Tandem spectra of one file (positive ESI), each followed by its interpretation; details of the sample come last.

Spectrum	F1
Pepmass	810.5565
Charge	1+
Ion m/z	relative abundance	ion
57.0703	18	C4H9+
71.0858	29	C5H11+
73.0651	3
85.1013	5	C6H13+
87.0441	27	C4H7O2+
89.0597	100	C4H9O2+
107.0702	3
121.0649	11	C8H9O+
131.0701	10	C6H11O3+
133.0859	58	C6H13O3+
135.0801	6	C9H11O+
147.0805	10	C10H11O+
149.0963	4	C10H13O+
161.0961	3
163.1116	4
165.0913	6	C10H13O2+
175.0971	5	C8H15O4+
177.1122	16	C8H17O4+
191.1062	3
247.2052	20	C17H27O+
291.2314	20	C19H31O2+
447.3454	3
END
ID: Tentatively CCCCCCCCCc1ccc(OCCOCCOCCOCCOCCOCCOCCOCCOCCOCCOCCOCCOCCO)cc1 or a related isomer (C41H76O14, [M+NH4]+). Estimated probability 0.52. Retention 6.7 min.
Candidates for C41H76O14 [M+NH4]+, with the chance of each: CCCCCCCCCc1ccc(OCCOCCOCCOCCOCCOCCOCCOCCOCCOCCOCCOCCOCCO)cc1 (0.23); CCCCCCC(C)(C)c1ccc(OCCOCCOCCOCCOCCOCCOCCOCCOCCOCCOCCOCCOCCO)cc1 (0.05); CCC(C)CCC(CC)c1ccc(OCCOCCOCCOCCOCCOCCOCCOCCOCCOCCOCCOCCOCCO)cc1 (0.05); CCCCCC(C)(CC)c1ccc(OCCOCCOCCOCCOCCOCCOCCOCCOCCOCCOCCOCCOCCO)cc1 (0.03); something else (0.64)

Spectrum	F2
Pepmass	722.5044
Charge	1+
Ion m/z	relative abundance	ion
57.0703	19	C4H9+
71.0858	31	C5H11+
73.0650	3
87.0441	25	C4H7O2+
89.0597	100	C4H9O2+
121.0647	15	C8H9O+
131.0702	9	C6H11O3+
133.0858	64	C6H13O3+
135.0804	3
147.0804	12	C10H11O+
149.0960	4
163.1117	3
165.0909	10	C10H13O2+
175.0966	4	C8H15O4+
177.1121	16	C8H17O4+
191.1066	4
247.2053	22	C17H27O+
273.2211	3
291.2311	26	C19H31O2+
292.2349	3
335.2577	4	C21H35O3+
447.3466	5
END
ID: Tentatively CCCCCCCCCc1ccc(OCCOCCOCCOCCOCCOCCOCCOCCOCCOCCOCCO)cc1 or a related isomer (C37H68O12, [M+NH4]+). Class: Phenol ethers. Estimated probability 0.53. Retention 6.7 min.
Candidates for C37H68O12 [M+NH4]+, with the chance of each: CCCCCCCCCc1ccc(OCCOCCOCCOCCOCCOCCOCCOCCOCCOCCOCCO)cc1 (0.37); CCCCCCC(C)(C)c1ccc(OCCOCCOCCOCCOCCOCCOCCOCCOCCOCCOCCO)cc1 (0.11); CCC(C)CCC(CC)c1ccc(OCCOCCOCCOCCOCCOCCOCCOCCOCCOCCOCCO)cc1 (0.06); something else (0.46)

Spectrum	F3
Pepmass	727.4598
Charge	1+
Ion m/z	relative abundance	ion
51.0452	3
71.0861	3	C5H11+
75.9528	3
87.0442	4	C4H7O2+
89.0596	16	C4H9O2+
127.0738	4	C5H12NaO2+
133.0857	7	C6H13O3+
150.0058	3
231.1349	3	C13H20NaO2+
312.1520	4	C23H20O+•
487.2288	4
604.8669	4
727.4618	100	C37H68NaO12+ precursor
END
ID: Tentatively CCCCCCCCCc1ccc(OCCOCCOCCOCCOCCOCCOCCOCCOCCOCCOCCO)cc1 or a related isomer (C37H68O12, [M+Na]+). Class: Phenol ethers. Another ion of the same compound would help confirm this. Estimated probability 0.52. Retention 6.7 min.

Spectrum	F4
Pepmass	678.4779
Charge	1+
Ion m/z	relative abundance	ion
57.0703	19	C4H9+
71.0857	33	C5H11+
73.0650	3
87.0441	22	C4H7O2+
89.0597	100	C4H9O2+
121.0647	17	C8H9O+
131.0702	6	C6H11O3+
133.0858	61	C6H13O3+
135.0803	3
147.0804	12	C10H11O+
149.0961	4
163.1117	3
165.0910	11	C10H13O2+
175.0968	4
177.1121	16	C8H17O4+
191.1066	3
209.1169	3
247.2053	20	C17H27O+
273.2211	3
291.2312	26	C19H31O2+
335.2575	4
447.3470	4
END
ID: Tentatively CCCCCCCCCc1ccc(OCCOCCOCCOCCOCCOCCOCCOCCOCCOCCO)cc1 or a related isomer (C35H64O11, [M+NH4]+). Estimated probability 0.52. Retention 6.7 min.
Candidates for C35H64O11 [M+NH4]+, with the chance of each: CCCCCCCCCc1ccc(OCCOCCOCCOCCOCCOCCOCCOCCOCCOCCO)cc1 (0.18); CCCCCCC(C)(C)c1ccc(OCCOCCOCCOCCOCCOCCOCCOCCOCCOCCO)cc1 (0.14); CC(C)CC(C)CC(C)c1ccc(OCCOCCOCCOCCOCCOCCOCCOCCOCCOCCO)cc1 (0.06); something else (0.62)

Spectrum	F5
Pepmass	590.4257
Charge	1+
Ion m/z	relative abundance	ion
57.0703	19	C4H9+
71.0858	29	C5H11+
85.1011	3
87.0441	14	C4H7O2+
89.0597	100
121.0647	23	C8H9O+
131.0702	5	C6H11O3+
133.0859	63
135.0803	6	C9H11O+
147.0803	11	C10H11O+
149.0961	3
163.1117	3
165.0910	18	C10H13O2+
177.1122	17
191.1066	3
209.1169	6	C12H17O3+
247.2054	21	C17H27O+
291.2312	31	C19H31O2+
335.2577	5
447.2577	4	C22H39O9+ loss of C9H21N
447.3459	4
573.3997	7	C31H57O9+ loss of NH3
END
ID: Tentatively CCCCCCCCCc1ccc(OCCOCCOCCOCCOCCOCCOCCOCCO)cc1 or a related isomer (C31H56O9, [M+NH4]+). Estimated probability 0.52. Retention 6.7 min.
Candidates for C31H56O9 [M+NH4]+, with the chance of each: CCCCCCCCCc1ccc(OCCOCCOCCOCCOCCOCCOCCOCCO)cc1 (0.30); CCCCCCC(C)(C)c1ccc(OCCOCCOCCOCCOCCOCCOCCOCCO)cc1 (0.20); something else (0.50)

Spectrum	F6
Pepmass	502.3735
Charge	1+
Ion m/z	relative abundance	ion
57.0703	19	C4H9+
71.0858	41	C5H11+
85.1013	27	C6H13+
87.0442	8	C4H7O2+
89.0597	100
93.0699	4	C7H9+
121.0648	47	C8H9O+
133.0859	61
135.0805	4	C9H11O+
147.0804	9	C10H11O+
149.0963	4	C10H13O+
165.0910	34	C10H13O2+
177.1124	16
209.1173	12	C12H17O3+
247.2056	18	C17H27O+
271.1536	4	C14H23O5+
291.2313	25
292.2350	3
359.2065	32	C18H31O7+ loss of C9H21N
360.2105	3
447.3468	5
485.3471	12	C27H49O7+ loss of NH3
END
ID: Tentatively CCCCCCCCCc1ccc(OCCOCCOCCOCCOCCOCCO)cc1 or a related isomer (C27H48O7, [M+NH4]+). Class: Benzene and substituted derivatives. Estimated probability 0.51. Retention 6.8 min.
Candidates for C27H48O7 [M+NH4]+, with the chance of each: CCCCCCC(C)(C)c1ccc(OCCOCCOCCOCCOCCOCCO)cc1 (0.21); CCCCCCCCCc1ccc(OCCOCCOCCOCCOCCOCCO)cc1 (0.14); something else (0.65)

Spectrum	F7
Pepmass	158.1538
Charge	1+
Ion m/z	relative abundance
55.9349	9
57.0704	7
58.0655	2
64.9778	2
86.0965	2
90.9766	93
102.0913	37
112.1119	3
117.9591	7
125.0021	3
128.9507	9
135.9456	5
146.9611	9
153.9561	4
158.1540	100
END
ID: C9H20NO+; most likely C9H19NO as [M+H]+. No structure assigned. Retention 6.8 min.

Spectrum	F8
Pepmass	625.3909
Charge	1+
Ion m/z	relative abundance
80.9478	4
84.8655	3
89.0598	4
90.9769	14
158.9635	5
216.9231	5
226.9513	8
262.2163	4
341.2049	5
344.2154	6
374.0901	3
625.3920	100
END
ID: Tentative composition C32H58NaO10+. Another ion of the same compound would help confirm this. Retention 6.8 min.

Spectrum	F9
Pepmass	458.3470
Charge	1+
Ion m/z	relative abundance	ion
57.0703	19	C4H9+
71.0857	48	C5H11+
85.1012	27	C6H13+
87.0441	5	C4H7O2+
89.0597	100
93.0699	9	C7H9+
121.0647	84	C8H9O+
133.0858	65
147.0804	12	C10H11O+
149.0960	3
165.0909	54	C10H13O2+
177.1123	10
209.1172	20	C12H17O3+
227.1277	7	C12H19O4+
247.2056	15	C17H27O+
271.1530	4
291.2314	15
315.1798	86	C16H27O6+ loss of C9H21N
316.1832	8
385.2584	7	C21H37O6+ loss of C4H11N
441.3206	16	C25H45O6+ loss of NH3
447.3463	5
END
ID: Tentatively CCCCCCCCCc1ccc(OCCOCCOCCOCCOCCO)cc1 or a related isomer (C25H44O6, [M+NH4]+). Class: Benzene and substituted derivatives. Estimated probability 0.51. Retention 6.8 min.
Candidates for C25H44O6 [M+NH4]+, with the chance of each: CCCCCCC(C)(C)c1ccc(OCCOCCOCCOCCOCCO)cc1 (0.28); CCCCCCCCCc1ccc(OCCOCCOCCOCCOCCO)cc1 (0.14); something else (0.58)

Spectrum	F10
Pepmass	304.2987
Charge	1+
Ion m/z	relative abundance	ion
57.0703	3	C4H9+
71.0857	1	C5H11+
80.0496	21	C5H6N+
85.1011	1	C6H13+
90.9766	4
113.0595	1
304.2990	100	C21H38N+ precursor
END
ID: Tentatively Cetylpyridinium, CCCCCCCCCCCCCCCC[n+]1ccccc1 or a related isomer (C21H38N, [M]+). Class: Pyridines and derivatives. Estimated probability 0.52. Retention 6.8 min.
Candidates for C21H38N [M]+, with the chance of each: Cetylpyridinium, CCCCCCCCCCCCCCCC[n+]1ccccc1 (0.52); something else (0.48)

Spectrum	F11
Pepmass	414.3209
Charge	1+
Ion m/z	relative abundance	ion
57.0703	15	C4H9+
71.0858	39	C5H11+
85.1012	22	C6H13+
89.0597	58
93.0698	8	C7H9+
121.0648	70	C8H9O+
122.0681	2
133.0859	29
147.0807	6	C10H11O+
165.0910	48	C10H13O2+
166.0938	3
177.1124	7
183.1016	4	C10H15O3+
209.1174	12	C12H17O3+
227.1278	3
247.2045	4
271.1536	100	C14H23O5+ loss of C9H21N
272.1570	8
291.2312	3
341.2327	6	C19H33O5+ loss of C4H11N
397.2964	5	C23H41O5+ loss of NH3
END
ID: Tentatively nonoxynol 4, CCCCCCCCCc1ccc(OCCOCCOCCOCCO)cc1 or a related isomer (C23H40O5, [M+NH4]+). Estimated probability 0.51. Retention 6.8 min.
Candidates for C23H40O5 [M+NH4]+, with the chance of each: CCCCCCC(C)(C)c1ccc(OCCOCCOCCOCCO)cc1 (0.30); nonoxynol 4, CCCCCCCCCc1ccc(OCCOCCOCCOCCO)cc1 (0.19); something else (0.51)

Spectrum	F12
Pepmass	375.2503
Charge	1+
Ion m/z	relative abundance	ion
81.0700	3	C6H9+
93.0697	2	C7H9+
95.0855	4	C7H11+
107.0856	3	C8H11+
109.1010	4	C8H13+
119.0852	2	C9H11+
121.1012	3	C9H13+
123.1170	3	C9H15+
133.1011	3	C10H13+
135.1167	8	C10H15+
147.1166	7	C11H15+
149.1328	3	C11H17+
161.1323	7	C12H17+
175.1483	4	C13H19+
189.1635	2	C14H21+ loss of C7H15NaO4
195.1377	2	C12H19O2+ loss of C9H17NaO2
229.1583	2
321.2572	3
339.2680	9
357.2787	17
358.2818	2
375.2505	100	C21H36NaO4+ precursor
END
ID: Tentative composition C21H36NaO4+. Another ion of the same compound would help confirm this. Estimated probability 0.51. Retention 6.8 min.

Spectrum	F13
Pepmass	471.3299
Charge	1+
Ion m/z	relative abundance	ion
57.0703	59	C4H9+
81.0699	3
87.0440	12	C4H7O2+
89.0597	100
93.0698	10	C7H9+
121.0648	72	C8H9O+
133.0860	62
135.0802	4
147.0805	15	C10H11O+
149.0962	4	C10H13O+
165.0909	39	C10H13O2+
177.1120	12
209.1172	12	C12H17O3+
233.1903	25	C16H25O+
277.2157	23	C18H29O2+ loss of C8H18O5
315.1778	8
344.2183	8
359.2059	14	C18H31O7+ loss of C8H16
447.2186	40
447.3499	4
448.2220	37
449.2194	8
END
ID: Tentatively CC(C)(C)CC(C)(C)c1ccc(OCCOCCOCCOCCOCCOCCO)cc1 (C26H46O7, [M+H]+). Class: Benzene and substituted derivatives. Estimated probability 0.67. Retention 6.8 min.
Candidates for C26H46O7 [M+H]+, with the chance of each: CC(C)(C)CC(C)(C)c1ccc(OCCOCCOCCOCCOCCOCCO)cc1 (0.67); something else (0.33)

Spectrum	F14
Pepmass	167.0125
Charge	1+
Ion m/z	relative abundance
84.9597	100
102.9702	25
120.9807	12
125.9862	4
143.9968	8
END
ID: Reads as inorganic or metal-containing ion. Estimated probability 0.80. Retention 6.9 min.

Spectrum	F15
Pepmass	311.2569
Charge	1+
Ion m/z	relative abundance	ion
55.0547	7	C4H7+
57.0703	19	C4H9+
67.0545	22	C5H7+
69.0702	11	C5H9+
71.0494	2
71.0858	15	C5H11+
79.0544	5	C6H7+
81.0700	36	C6H9+
83.0856	9	C6H11+
85.1012	11	C6H13+
93.0698	7	C7H9+
95.0854	41	C7H11+
97.1011	6	C7H13+
107.0854	5	C8H11+
109.1011	16	C8H13+
121.1011	12	C9H13+ loss of C10H22O3
123.1167	5	C9H15+ loss of C10H20O3
135.1167	8	C10H15+ loss of C9H20O3
149.1323	3
270.3151	100
271.3185	6
END
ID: Ion formula C19H35O3+; adduct and structure open. Estimated probability 1.00. Retention 6.9 min.

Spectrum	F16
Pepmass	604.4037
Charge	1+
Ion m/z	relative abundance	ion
57.0703	53	C4H9+
59.0495	22	C3H7O+
73.0286	49	C3H5O2+
87.0440	26	C4H7O2+
89.0597	46	C4H9O2+
103.0388	12	C4H7O3+
117.0546	100	C5H9O3+
121.0647	24	C8H9O+
131.0704	7	C6H11O3+
133.0860	30	C6H13O3+
147.0801	13	C10H11O+
149.0963	8	C10H13O+
161.0805	12	C7H13O4+
165.0912	17	C10H13O2+
177.1127	7	C8H17O4+
191.1066	3
209.1176	4
233.1903	18	C16H25O+
259.2047	3
277.2156	31	C18H29O2+
278.2176	3
604.4100	15	C31H58NO10+ precursor
END
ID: C31H58NO10+; most likely C31H54O10 as [M+NH4]+. No structure assigned. Estimated probability 0.73. Retention 6.9 min.
Candidates for C31H54O10 [M+NH4]+, with the chance of each: CC(C)(C)CC(C)(C)c1ccc(OCCOCCOCCOCCOCCOCCOCCOCCOC=O)cc1 (in silico) (0.17); something else (0.83)

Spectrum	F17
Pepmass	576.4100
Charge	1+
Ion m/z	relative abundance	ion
57.0703	48	C4H9+
87.0441	14	C4H7O2+
89.0597	100	C4H9O2+
90.9767	3
121.0647	29	C8H9O+
131.0702	5	C6H11O3+
133.0858	60	C6H13O3+
147.0804	13	C10H11O+
149.0964	4
163.1121	3
165.0911	20	C10H13O2+
177.1122	16	C8H17O4+
209.1177	5	C12H17O3+
221.1383	3
233.1900	26	C16H25O+
259.2057	3
277.2155	33	C18H29O2+
278.2197	4
321.2410	5
447.2576	7	C22H39O9+ loss of C8H19N
447.3476	3
559.3843	8	C30H55O9+ loss of NH3
END
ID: Tentatively Anapoe-X-114, CC(C)(C)CC(C)(C)c1ccc(OCCOCCOCCOCCOCCOCCOCCOCCO)cc1 (C30H54O9, [M+NH4]+). Estimated probability 0.54. Retention 6.9 min.
Candidates for C30H54O9 [M+NH4]+, with the chance of each: Anapoe-X-114, CC(C)(C)CC(C)(C)c1ccc(OCCOCCOCCOCCOCCOCCOCCOCCO)cc1 (0.54); CCCCCCCCc1ccc(OCCOCCOCCOCCOCCOCCOCCOCCO)cc1 (0.11); something else (0.35)

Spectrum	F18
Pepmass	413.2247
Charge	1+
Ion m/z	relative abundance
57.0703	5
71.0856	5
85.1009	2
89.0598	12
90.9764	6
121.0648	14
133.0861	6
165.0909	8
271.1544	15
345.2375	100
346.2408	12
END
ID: Small ions: 133.0861 C6H13O3+, 121.0648 C8H9O+, 89.0598 C4H9O2+, 71.0856 C5H11+. No confident formula. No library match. Retention 6.9 min.

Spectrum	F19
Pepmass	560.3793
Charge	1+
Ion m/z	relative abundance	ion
57.0703	43	C4H9+
59.0495	20	C3H7O+
73.0286	25	C3H5O2+
87.0440	14	C4H7O2+
89.0597	31	C4H9O2+
90.9767	7
117.0545	100	C5H9O3+
121.0646	21	C8H9O+
131.0701	5	C6H11O3+
133.0859	25	C6H13O3+
147.0806	11	C10H11O+
149.0966	2
161.0811	9	C7H13O4+
165.0908	16	C10H13O2+
177.1118	5	C8H17O4+
209.1168	6	C12H17O3+
220.9347	6
233.1900	18	C16H25O+
277.2154	24	C18H29O2+
288.9206	11
321.2395	2
560.3815	10	C29H54NO9+ precursor
END
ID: C29H54NO9+; most likely C29H50O9 as [M+NH4]+. No structure assigned. Class: Benzene and substituted derivatives. Estimated probability 0.78. Retention 6.9 min.
Candidates for C29H50O9 [M+NH4]+, with the chance of each: CC(C)(C)CC(C)(C)c1ccc(OCCOCCOCCOCCOCCOCCOCCOC=O)cc1 (in silico) (0.16); something else (0.84)

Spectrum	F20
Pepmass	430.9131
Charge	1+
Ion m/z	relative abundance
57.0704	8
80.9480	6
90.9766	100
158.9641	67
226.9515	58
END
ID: Likely salt cluster ion: C6H6O12Na7+. Estimated probability 0.84. Retention 7.0 min.

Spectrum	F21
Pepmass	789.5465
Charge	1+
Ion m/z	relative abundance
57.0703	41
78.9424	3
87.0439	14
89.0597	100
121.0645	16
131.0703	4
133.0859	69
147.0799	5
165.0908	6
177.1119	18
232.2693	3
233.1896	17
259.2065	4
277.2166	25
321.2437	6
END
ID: Small ions: 133.0859 C6H13O3+, 89.0597 C4H9O2+, 87.0439 C4H7O2+, 57.0703 C4H9+. No confident formula. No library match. Retention 7.0 min.

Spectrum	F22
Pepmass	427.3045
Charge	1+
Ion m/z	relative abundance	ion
57.0703	62	C4H9+
69.0703	4	C5H9+
81.0700	6	C6H9+
84.0807	4
89.0597	97
93.0700	9	C7H9+
95.0855	6	C7H11+
109.1011	4
121.0648	79	C8H9O+
133.0858	56
147.0802	11	C10H11O+
149.0960	5	C10H13O+
165.0910	100	C10H13O2+
166.0940	3
177.1124	8
205.1221	7	C13H17O2+
209.1169	17	C12H17O3+
227.1280	5	C12H19O4+
233.1899	14	C16H25O+ loss of C8H18O5
271.1535	6	C14H23O5+ loss of C10H20O
277.2158	14	C18H29O2+ loss of C6H14O4
315.1797	41	C16H27O6+ loss of C8H16
END
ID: Tentatively CC(C)(C)CC(C)(C)c1ccc(OCCOCCOCCOCCOCCO)cc1 (C24H42O6, [M+H]+). Class: Benzene and substituted derivatives. Estimated probability 0.69. Retention 7.0 min.
Candidates for C24H42O6 [M+H]+, with the chance of each: CC(C)(C)CC(C)(C)c1ccc(OCCOCCOCCOCCOCCO)cc1 (0.69); something else (0.31)

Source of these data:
Species: Homo sapiens
Instrument: Q Exactive
Study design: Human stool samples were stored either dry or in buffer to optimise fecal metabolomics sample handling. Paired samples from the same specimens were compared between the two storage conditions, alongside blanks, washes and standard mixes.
Material: stool
Treatment: stored in buffer
Method: C18 RP UHPLC positive, Q Exactive
Dataset: Neurogerm Core buffer-stored samples.
